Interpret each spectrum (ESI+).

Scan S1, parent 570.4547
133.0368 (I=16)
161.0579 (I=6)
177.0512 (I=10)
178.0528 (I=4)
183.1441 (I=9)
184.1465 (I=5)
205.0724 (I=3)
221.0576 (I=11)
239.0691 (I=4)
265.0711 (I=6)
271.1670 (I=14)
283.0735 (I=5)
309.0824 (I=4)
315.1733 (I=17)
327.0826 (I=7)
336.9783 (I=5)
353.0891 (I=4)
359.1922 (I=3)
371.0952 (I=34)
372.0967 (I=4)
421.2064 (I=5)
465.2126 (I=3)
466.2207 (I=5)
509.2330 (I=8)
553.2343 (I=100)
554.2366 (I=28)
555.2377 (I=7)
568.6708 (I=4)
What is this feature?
Ion formula probably C29H64NO9+. This scan alone may not settle the call. Much of the strong signal is not assigned to this ion. Eluted at 399 s.

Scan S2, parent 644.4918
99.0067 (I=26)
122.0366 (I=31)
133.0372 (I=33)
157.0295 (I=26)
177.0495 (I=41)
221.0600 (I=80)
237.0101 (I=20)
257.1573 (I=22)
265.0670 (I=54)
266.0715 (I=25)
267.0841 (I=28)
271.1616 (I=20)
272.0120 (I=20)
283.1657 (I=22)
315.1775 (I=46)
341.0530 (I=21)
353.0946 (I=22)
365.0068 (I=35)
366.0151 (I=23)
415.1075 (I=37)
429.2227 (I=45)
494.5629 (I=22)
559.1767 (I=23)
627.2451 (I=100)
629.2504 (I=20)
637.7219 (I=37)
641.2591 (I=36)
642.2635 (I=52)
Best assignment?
Ion formula probably C32H70NO11+. This scan alone may not settle the call. Eluted at 397 s.

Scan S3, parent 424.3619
107.0723 (I=7)
133.0849 (I=37)
134.0886 (I=6)
146.0938 (I=6)
151.0973 (I=10) <C6H15O4+>
157.1125 (I=6)
169.1911 (I=9)
177.1113 (I=51)
178.1167 (I=9)
183.2110 (I=12) <C13H27+>
195.1189 (I=8)
199.1215 (I=6)
213.2204 (I=10) <C14H29O+>
221.1331 (I=8)
239.1485 (I=67) <C10H23O6+>
240.1493 (I=17)
243.1574 (I=10)
257.2462 (I=15)
301.2743 (I=7)
318.1957 (I=24)
318.7061 (I=6)
350.3428 (I=6)
363.3054 (I=6) <C20H43O5+ (C2H7NO lost)>
407.3351 (I=100) <C22H47O6+ (NH3 lost)>
408.3384 (I=22)
409.3414 (I=10)
421.3473 (I=10)
422.3549 (I=7)
Which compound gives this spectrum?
Likely Laureth-5, CCCCCCCCCCCCOCCOCCOCCOCCOCCO or a close isomer (C22H46O6, [M+NH4]+). Estimated probability 0.82. Eluted at 400 s.
Possible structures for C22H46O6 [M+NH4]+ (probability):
  82% Laureth-5, CCCCCCCCCCCCOCCOCCOCCOCCOCCO
  18% none of these

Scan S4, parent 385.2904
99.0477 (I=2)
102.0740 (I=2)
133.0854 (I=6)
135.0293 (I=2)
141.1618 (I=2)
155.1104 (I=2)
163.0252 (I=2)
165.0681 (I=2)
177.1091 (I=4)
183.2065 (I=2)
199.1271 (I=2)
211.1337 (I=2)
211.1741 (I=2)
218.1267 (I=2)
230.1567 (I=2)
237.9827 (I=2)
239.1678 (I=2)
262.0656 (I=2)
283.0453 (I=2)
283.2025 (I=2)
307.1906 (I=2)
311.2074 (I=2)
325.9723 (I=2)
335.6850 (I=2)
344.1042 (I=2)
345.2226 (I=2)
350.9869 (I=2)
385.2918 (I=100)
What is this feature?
Ion formula probably C20H42NaO5+. Another ion of the same compound would help confirm this. Eluted at 400 s.

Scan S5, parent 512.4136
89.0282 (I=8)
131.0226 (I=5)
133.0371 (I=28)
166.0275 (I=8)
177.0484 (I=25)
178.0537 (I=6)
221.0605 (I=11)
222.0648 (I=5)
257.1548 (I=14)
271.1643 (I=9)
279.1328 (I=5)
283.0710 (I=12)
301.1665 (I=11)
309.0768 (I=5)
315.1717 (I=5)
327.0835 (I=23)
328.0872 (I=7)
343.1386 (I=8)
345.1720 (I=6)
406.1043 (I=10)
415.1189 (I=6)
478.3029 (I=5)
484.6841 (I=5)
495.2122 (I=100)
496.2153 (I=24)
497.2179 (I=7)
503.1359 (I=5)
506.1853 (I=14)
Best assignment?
Ion formula probably C26H58NO8+. This scan alone may not settle the call. Much of the strong signal is not assigned to this ion. Eluted at 399 s.

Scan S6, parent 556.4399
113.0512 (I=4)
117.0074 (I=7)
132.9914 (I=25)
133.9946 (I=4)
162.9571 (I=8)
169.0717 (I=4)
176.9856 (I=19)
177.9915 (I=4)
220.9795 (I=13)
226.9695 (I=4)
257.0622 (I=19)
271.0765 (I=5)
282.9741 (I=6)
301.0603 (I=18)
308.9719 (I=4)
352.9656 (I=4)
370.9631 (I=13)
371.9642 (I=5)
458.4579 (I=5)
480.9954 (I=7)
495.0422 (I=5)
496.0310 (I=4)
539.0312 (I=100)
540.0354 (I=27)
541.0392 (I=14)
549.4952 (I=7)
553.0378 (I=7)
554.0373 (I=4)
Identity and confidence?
Composition C28H62NO9+; not identified further. This scan alone may not settle the call. Much of the strong signal is not assigned to this ion. Eluted at 398 s.

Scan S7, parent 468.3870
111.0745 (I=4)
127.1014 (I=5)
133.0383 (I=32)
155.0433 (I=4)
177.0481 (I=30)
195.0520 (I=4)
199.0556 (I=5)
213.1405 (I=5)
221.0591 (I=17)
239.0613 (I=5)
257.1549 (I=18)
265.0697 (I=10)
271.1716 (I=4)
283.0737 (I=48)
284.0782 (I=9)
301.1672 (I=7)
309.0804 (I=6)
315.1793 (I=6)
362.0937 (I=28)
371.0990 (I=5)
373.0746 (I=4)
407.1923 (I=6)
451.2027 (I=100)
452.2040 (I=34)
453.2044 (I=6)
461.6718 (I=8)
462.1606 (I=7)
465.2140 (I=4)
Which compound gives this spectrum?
Ion formula probably C24H54NO7+. This scan alone may not settle the call. Much of the strong signal is not assigned to this ion. Eluted at 399 s.

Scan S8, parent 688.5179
133.0850 (I=24) <C6H13O3+>
134.0885 (I=5)
171.0931 (I=4)
177.1101 (I=6) <C8H17O4+>
218.2032 (I=4)
221.1396 (I=12)
257.2455 (I=5) <C16H33O2+>
265.1638 (I=4) <C12H25O6+>
266.1660 (I=4)
283.1725 (I=4) <C12H27O7+>
286.1243 (I=5)
301.2747 (I=4)
309.1853 (I=6) <C21H25O2+>
345.2388 (I=5) <C22H33O3+>
353.2059 (I=5) <C23H29O3+>
359.3172 (I=6)
365.1405 (I=5)
441.2682 (I=6)
503.3033 (I=7) <C22H47O12+>
504.3191 (I=5)
583.4355 (I=4) <C30H63O10+>
671.4961 (I=25) <C34H71O12+ (NH3 lost)>
672.4225 (I=4)
672.4940 (I=9)
681.9669 (I=7)
685.5085 (I=20)
686.5152 (I=11)
688.5184 (I=100) <C34H74NO12+ precursor>
What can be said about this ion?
Ion formula probably C34H74NO12+. Estimated probability 0.58. Eluted at 396 s.

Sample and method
Species: Homo sapiens
Mass spectrometer: maXis
Study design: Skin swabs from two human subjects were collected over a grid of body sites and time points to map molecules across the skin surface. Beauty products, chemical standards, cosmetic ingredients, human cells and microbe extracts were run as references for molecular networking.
Sample: material: skin swab
Project: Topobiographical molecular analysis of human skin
